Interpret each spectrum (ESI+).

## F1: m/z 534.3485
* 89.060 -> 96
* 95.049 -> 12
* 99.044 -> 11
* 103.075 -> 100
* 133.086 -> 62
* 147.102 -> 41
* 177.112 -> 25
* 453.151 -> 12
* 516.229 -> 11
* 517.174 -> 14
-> Likely COCCOCCOCCOCCOCCOCCOCCOCCOCCOCCOCCO (C23H48O12, [M+NH4]+). Estimated probability 0.72. Observed at 4.9 min.
Fragment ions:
  m/z 89.060 C4H9O2+
  m/z 95.049 C6H7O+
  m/z 99.044 C5H7O2+
  m/z 103.075 C5H11O2+
  m/z 133.086 C6H13O3+
  m/z 147.102 C7H15O3+
  m/z 177.112 C8H17O4+
Chance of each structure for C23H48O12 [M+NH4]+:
  COCCOCCOCCOCCOCCOCCOCCOCCOCCOCCOCCO: 0.72
  none of these: 0.28

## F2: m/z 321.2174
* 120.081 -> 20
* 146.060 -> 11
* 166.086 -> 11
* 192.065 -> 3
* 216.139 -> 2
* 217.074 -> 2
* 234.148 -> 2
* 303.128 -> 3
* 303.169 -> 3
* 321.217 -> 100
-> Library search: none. Tentative formulas, best first: C18H29N2O3+ 0.58. If right, neutral C18H28N2O3, [M+H]+. If C18H29N2O3+: peaks explained: 234.148 C14H20NO2+, 216.139 C14H18NO+, 192.065 C10H10NO3+, 166.086 C9H12NO2+, 146.060 C9H8NO+, 120.081 C8H10N+. Observed at 4.7 min.

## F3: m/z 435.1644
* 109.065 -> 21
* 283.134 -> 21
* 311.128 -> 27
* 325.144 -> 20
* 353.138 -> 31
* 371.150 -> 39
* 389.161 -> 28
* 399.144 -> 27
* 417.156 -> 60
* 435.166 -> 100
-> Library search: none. No formula scored well. By mass alone: 109.065 C7H9O+. Observed at 4.6 min.

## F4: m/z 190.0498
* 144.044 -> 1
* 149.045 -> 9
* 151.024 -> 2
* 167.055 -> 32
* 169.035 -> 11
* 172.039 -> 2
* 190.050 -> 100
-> Composition C10H8NO3+; not identified further. Observed at 4.8 min.

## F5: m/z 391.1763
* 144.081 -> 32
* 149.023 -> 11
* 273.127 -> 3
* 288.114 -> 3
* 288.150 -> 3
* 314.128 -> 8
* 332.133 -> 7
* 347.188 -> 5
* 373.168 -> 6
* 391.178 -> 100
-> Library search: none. Tentative formulas, best first: C22H23N4O3+ 0.69. If right, neutral C22H22N4O3, [M+H]+. If C22H23N4O3+: peaks explained: 347.188 C21H23N4O+, 314.128 C20H16N3O+, 288.150 C19H18N3+, 288.114 C18H14N3O+, 273.127 C20H17O+, 149.023 C8H5O3+, 144.081 C10H10N+. Observed at 4.7 min.

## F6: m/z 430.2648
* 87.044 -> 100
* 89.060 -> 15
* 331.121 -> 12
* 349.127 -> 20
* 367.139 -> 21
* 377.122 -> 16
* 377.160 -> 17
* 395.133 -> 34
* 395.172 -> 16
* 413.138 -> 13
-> C18H40NO10+; most likely C18H36O10 as [M+NH4]+. No structure assigned. Observed at 4.6 min.

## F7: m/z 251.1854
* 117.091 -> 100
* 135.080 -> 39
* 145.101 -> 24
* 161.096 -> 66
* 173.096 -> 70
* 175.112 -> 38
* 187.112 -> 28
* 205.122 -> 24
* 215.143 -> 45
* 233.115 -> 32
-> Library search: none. No formula scored well. By mass alone: 117.091 C6H13O2+. Observed at 4.7 min.

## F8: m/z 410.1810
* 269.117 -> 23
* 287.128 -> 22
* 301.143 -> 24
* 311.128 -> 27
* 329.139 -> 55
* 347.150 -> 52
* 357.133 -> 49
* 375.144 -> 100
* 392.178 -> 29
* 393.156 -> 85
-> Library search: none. No formula scored well. Losses from the precursor: H2O + NH3 to 375.144. Observed at 4.7 min.

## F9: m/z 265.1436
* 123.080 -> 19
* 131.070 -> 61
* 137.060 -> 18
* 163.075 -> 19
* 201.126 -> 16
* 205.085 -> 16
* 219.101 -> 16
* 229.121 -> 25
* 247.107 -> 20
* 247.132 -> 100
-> C15H21O4+; most likely C15H20O4 as [M+H]+. No structure assigned. Estimated probability 0.84. Observed at 4.7 min.
Fragment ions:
  m/z 123.080 C8H11O+ loss of C7H10O3
  m/z 131.070 C6H11O3+ loss of C9H10O
  m/z 137.060 C8H9O2+ loss of C7H12O2
  m/z 163.075 C10H11O2+ loss of C5H10O2
  m/z 205.085 C12H13O3+ loss of C3H8O
  m/z 229.121 C15H17O2+ loss of 2 H2O

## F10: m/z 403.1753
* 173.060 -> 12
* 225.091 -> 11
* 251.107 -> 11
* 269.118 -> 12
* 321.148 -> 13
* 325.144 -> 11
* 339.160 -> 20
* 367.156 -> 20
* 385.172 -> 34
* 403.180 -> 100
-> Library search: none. No formula scored well. Losses from the precursor: CH2O2 + H2O to 339.160. Observed at 4.8 min.

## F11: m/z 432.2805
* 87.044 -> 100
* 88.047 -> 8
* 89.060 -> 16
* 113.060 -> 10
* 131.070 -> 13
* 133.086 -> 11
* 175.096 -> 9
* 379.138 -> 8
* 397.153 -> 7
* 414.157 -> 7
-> Likely Nonaethylene glycol, OCCOCCOCCOCCOCCOCCOCCOCCOCCO (C18H38O10, [M+NH4]+). Estimated probability 0.72. Observed at 4.6 min.
Fragment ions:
  m/z 87.044 C4H7O2+
  m/z 89.060 C4H9O2+
  m/z 113.060 C6H9O2+
  m/z 131.070 C6H11O3+
  m/z 133.086 C6H13O3+
  m/z 175.096 C8H15O4+
Chance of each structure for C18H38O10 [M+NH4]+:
  Nonaethylene glycol, OCCOCCOCCOCCOCCOCCOCCOCCOCCO: 0.72
  none of these: 0.28

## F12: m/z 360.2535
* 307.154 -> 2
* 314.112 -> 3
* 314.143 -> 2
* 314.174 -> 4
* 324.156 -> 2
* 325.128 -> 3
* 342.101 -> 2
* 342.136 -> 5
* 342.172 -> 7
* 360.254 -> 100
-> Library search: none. No formula scored well. Observed at 4.8 min.

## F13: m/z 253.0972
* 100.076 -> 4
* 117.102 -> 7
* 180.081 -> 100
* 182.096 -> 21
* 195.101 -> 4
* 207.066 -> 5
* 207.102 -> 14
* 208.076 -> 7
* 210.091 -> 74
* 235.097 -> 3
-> Tentatively Oxcarbazepine, NC(=O)N1c2ccccc2CC(=O)c2ccccc21 (C15H12N2O2, [M+H]+). Estimated probability 0.59. Observed at 4.9 min.
Fragment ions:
  m/z 180.081 C13H10N+ loss of C2H3NO2
  m/z 182.096 C13H12N+ loss of C2HNO2
  m/z 208.076 C14H10NO+ loss of CH3NO
  m/z 210.091 C14H12NO+ loss of HNCO
Chance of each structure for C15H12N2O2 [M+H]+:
  Oxcarbazepine, NC(=O)N1c2ccccc2CC(=O)c2ccccc21: 0.59
  Carbamazepine-10,11-epoxide, NC(=O)N1c2ccccc2C2OC2c2ccccc21: 0.19
  none of these: 0.22

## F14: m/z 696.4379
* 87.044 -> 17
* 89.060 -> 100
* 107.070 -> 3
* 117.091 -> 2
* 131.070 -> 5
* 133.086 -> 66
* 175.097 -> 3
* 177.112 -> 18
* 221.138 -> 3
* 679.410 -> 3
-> Likely HO-PEG15-OH, OCCOCCOCCOCCOCCOCCOCCOCCOCCOCCOCCOCCOCCOCCOCCO (C30H62O16, [M+NH4]+). Estimated probability 0.89. Observed at 4.9 min.
Fragment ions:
  m/z 87.044 C4H7O2+
  m/z 89.060 C4H9O2+
  m/z 131.070 C6H11O3+
  m/z 133.086 C6H13O3+
  m/z 177.112 C8H17O4+
Chance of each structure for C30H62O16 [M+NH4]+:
  HO-PEG15-OH, OCCOCCOCCOCCOCCOCCOCCOCCOCCOCCOCCOCCOCCOCCOCCO: 0.89
  none of these: 0.11

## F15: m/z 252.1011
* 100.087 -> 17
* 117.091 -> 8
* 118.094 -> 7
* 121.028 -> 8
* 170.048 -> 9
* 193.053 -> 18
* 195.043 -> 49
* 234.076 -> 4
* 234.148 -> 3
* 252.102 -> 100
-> [M+H]+ of C11H14ClN5; probably Cycloguanil, CC1(C)N=C(N)N=C(N)N1c1ccc(Cl)cc1 or a near isomer. This scan alone may not settle the call. Estimated probability 0.86. Observed at 4.6 min.
Fragment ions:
  m/z 100.087 C4H10N3+ loss of C7H5ClN2
  m/z 170.048 C7H9ClN3+ loss of C4H6N2
  m/z 193.053 C10H10ClN2+ loss of CH5N3
  m/z 195.043 C8H8ClN4+ loss of C3H7N
  m/z 252.102 C11H15ClN5+ (precursor)
Chance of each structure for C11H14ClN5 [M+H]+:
  Cycloguanil, CC1(C)N=C(N)N=C(N)N1c1ccc(Cl)cc1: 0.41
  1-(3-chlorophenyl)-6,6-dimethyl-1,3,5-triazine-2,4-diamine, CC1(C)N=C(N)N=C(N)N1c1cccc(Cl)c1: 0.06
  none of these: 0.53

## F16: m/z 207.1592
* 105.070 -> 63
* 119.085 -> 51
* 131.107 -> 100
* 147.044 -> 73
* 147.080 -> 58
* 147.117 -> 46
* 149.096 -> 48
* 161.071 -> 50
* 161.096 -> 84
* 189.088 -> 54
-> C10H23O4+; most likely C10H22O4 as [M+H]+. No structure assigned. Observed at 4.6 min.

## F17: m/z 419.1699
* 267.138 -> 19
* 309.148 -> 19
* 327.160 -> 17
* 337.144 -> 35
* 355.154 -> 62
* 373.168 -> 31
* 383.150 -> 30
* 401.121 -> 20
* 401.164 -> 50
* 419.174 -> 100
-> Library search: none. No formula scored well. Losses from the precursor: CH2O2 + H2O to 355.154. Observed at 4.9 min.

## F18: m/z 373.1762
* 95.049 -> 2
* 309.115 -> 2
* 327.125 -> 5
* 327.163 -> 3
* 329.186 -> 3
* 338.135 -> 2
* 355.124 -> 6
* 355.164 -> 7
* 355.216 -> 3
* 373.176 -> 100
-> C20H25N2O5+; most likely C20H24N2O5 as [M+H]+. No structure assigned. This scan alone may not settle the call. Estimated probability 0.84. Observed at 4.9 min.
Fragment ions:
  m/z 95.049 C6H7O+
  m/z 329.186 C19H25N2O3+ loss of CO2
  m/z 373.176 C20H25N2O5+ (precursor)

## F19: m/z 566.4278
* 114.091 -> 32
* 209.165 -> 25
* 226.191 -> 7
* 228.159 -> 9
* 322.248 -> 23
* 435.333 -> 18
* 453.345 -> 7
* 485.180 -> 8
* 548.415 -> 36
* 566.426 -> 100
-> Tentatively O=C1CCCCCNC(=O)CCCCCNC(=O)CCCCCNC(=O)CCCCCNC(=O)CCCCCN1 (C30H55N5O5, [M+H]+). This scan alone may not settle the call. Estimated probability 0.53. Observed at 4.9 min.
Fragment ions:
  m/z 114.091 C6H12NO+
  m/z 209.165 C12H21N2O+
  m/z 226.191 C12H24N3O+
  m/z 228.159 C12H22NO3+
  m/z 322.248 C18H32N3O2+
  m/z 435.333 C24H43N4O3+ loss of C6H13NO2
  m/z 548.415 C30H54N5O4+ loss of H2O
  m/z 566.426 C30H56N5O5+ (precursor)
Chance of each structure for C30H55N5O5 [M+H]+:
  O=C1CCCCCNC(=O)CCCCCNC(=O)CCCCCNC(=O)CCCCCNC(=O)CCCCCN1: 0.53
  none of these: 0.47

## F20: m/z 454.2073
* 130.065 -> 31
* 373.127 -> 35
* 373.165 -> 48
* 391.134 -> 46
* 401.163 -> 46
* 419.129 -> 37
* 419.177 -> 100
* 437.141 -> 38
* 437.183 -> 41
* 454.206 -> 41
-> Composition C22H32NO9+; not identified further. Observed at 5.0 min.

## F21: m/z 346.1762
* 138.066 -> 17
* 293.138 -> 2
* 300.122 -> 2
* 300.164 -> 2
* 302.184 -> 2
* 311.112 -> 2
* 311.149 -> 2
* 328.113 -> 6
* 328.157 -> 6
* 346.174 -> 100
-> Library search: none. No formula scored well. By mass alone: 138.066 C6H8N3O+. Observed at 4.7 min.

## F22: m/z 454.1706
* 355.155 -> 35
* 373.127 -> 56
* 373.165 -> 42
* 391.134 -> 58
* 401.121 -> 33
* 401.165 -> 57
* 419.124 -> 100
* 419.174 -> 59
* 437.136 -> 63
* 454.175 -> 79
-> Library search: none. No formula scored well. Observed at 4.6 min.

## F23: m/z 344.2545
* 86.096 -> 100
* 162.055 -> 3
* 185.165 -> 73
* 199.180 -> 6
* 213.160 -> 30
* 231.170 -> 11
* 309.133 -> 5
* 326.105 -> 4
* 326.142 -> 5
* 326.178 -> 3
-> [M+H]+ of C17H33N3O4; a weak lead is Val-Leu-Ile, CCC(C)C(NC(=O)C(CC(C)C)NC(=O)C(N)C(C)C)C(=O)O or something close to it. Estimated probability 0.51. Observed at 4.6 min.
Fragment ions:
  m/z 86.096 C5H12N+
  m/z 185.165 C10H21N2O+ loss of C7H13NO3
  m/z 199.180 C11H23N2O+ loss of C6H11NO3
  m/z 213.160 C11H21N2O2+ loss of C6H13NO2
  m/z 231.170 C11H23N2O3+ loss of C6H11NO

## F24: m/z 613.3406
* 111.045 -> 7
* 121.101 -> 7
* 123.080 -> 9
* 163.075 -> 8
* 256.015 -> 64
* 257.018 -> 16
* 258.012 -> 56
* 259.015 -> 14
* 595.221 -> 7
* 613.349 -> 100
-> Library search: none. No formula scored well. By mass alone: 123.080 C8H11O+, 111.045 C6H7O2+. Observed at 4.6 min.

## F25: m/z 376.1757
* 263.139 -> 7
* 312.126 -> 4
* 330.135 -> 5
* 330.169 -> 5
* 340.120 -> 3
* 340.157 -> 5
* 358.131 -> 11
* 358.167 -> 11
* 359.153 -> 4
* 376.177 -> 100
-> Ion formula probably C20H26NO6+. Another ion of the same compound would help confirm this. Observed at 4.9 min.

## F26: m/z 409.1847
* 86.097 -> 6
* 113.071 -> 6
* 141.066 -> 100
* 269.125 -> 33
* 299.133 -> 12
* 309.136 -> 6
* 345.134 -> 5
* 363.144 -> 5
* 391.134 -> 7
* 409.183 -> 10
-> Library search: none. No formula scored well. By mass alone: 141.066 C6H9N2O2+, 113.071 C5H9N2O+, 86.097 C5H12N+. Observed at 4.9 min.

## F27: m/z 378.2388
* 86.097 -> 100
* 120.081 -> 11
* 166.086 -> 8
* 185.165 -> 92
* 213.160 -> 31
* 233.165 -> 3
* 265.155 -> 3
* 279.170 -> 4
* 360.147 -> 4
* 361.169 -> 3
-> [M+H]+ of C20H31N3O4; a weak lead is Ile-Val-Phe, CCC(C)C(N)C(=O)NC(C(=O)NC(Cc1ccccc1)C(=O)O)C(C)C or something close to it. Estimated probability 0.52. Observed at 5.0 min.
Fragment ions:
  m/z 86.097 C5H12N+
  m/z 120.081 C8H10N+
  m/z 166.086 C9H12NO2+
  m/z 185.165 C10H21N2O+ loss of C10H11NO3
  m/z 213.160 C11H21N2O2+ loss of C9H11NO2
Chance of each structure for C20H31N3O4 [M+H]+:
  Ile-Val-Phe, CCC(C)C(N)C(=O)NC(C(=O)NC(Cc1ccccc1)C(=O)O)C(C)C: 0.13
  Leu-Val-Phe, CC(C)CC(N)C(=O)NC(C(=O)NC(Cc1ccccc1)C(=O)O)C(C)C: 0.10
  Val-Leu-Phe, CC(C)CC(NC(=O)C(N)C(C)C)C(=O)NC(Cc1ccccc1)C(=O)O: 0.07
  Val-Ile-Phe, CCC(C)C(NC(=O)C(N)C(C)C)C(=O)NC(Cc1ccccc1)C(=O)O: 0.06
  none of these: 0.64

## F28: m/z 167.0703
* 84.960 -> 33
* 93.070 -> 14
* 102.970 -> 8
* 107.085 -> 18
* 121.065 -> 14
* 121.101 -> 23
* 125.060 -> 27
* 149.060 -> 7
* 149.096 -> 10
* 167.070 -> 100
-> C9H11O3+; most likely C9H10O3 as [M+H]+. No structure assigned. Estimated probability 0.82. Observed at 4.7 min.
Fragment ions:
  m/z 93.070 C7H9+ loss of C2H2O3
  m/z 121.065 C8H9O+ loss of CH2O2
  m/z 125.060 C7H9O2+ loss of C2H2O
  m/z 149.060 C9H9O2+ loss of H2O
  m/z 167.070 C9H11O3+ (precursor)
Chance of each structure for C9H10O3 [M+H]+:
  3-phenyllactic acid, O=C(O)C(O)Cc1ccccc1: 0.06
  3-[5-(hydroxymethyl)furan-2-yl]-2-methylprop-2-enal, CC(C=O)=Cc1ccc(CO)o1: 0.04
  none of these: 0.90

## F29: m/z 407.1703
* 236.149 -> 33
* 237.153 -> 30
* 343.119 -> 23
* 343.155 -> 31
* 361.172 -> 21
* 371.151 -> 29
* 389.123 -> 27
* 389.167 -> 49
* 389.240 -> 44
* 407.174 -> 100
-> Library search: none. No formula scored well. Losses from the precursor: CH2O2 + H2O to 343.155. Observed at 4.6 min.

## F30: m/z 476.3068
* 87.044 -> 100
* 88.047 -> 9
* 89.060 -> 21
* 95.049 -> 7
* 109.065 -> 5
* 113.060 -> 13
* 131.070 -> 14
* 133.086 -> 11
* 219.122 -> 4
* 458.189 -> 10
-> Tentatively decaethylene glycol, OCCOCCOCCOCCOCCOCCOCCOCCOCCOCCO (C20H42O11, [M+NH4]+). Class: Organooxygen compounds. Estimated probability 0.69. Observed at 4.8 min.
Fragment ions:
  m/z 87.044 C4H7O2+
  m/z 89.060 C4H9O2+
  m/z 95.049 C6H7O+
  m/z 109.065 C7H9O+
  m/z 113.060 C6H9O2+
  m/z 131.070 C6H11O3+
  m/z 133.086 C6H13O3+
  m/z 219.122 C10H19O5+
Chance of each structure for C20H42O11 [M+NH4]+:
  decaethylene glycol, OCCOCCOCCOCCOCCOCCOCCOCCOCCOCCO: 0.69
  COC(COCCOCCOCCOCCOCCOCCOCCOCCO)OC: 0.03
  none of these: 0.28

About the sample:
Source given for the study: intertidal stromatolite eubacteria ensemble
Mass spectrometer: Q Exactive
Run details: method: C18 reverse phase, positive ESI, Q Exactive; material: pool water (dissolved organic matter); setting: stromatolite barrage pool; site: S4
Data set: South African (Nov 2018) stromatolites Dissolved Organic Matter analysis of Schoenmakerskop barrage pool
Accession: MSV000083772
